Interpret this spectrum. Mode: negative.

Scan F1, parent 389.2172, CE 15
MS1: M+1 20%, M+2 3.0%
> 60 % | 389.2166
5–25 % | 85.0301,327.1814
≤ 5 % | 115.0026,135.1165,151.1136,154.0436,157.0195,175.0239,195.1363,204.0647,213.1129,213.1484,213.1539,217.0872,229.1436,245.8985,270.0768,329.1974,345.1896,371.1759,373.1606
Best ion formula, uncertain: C19H33O8-. Retention time: 244 s.

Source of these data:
MS platform: Waters SYNAPT G2-S
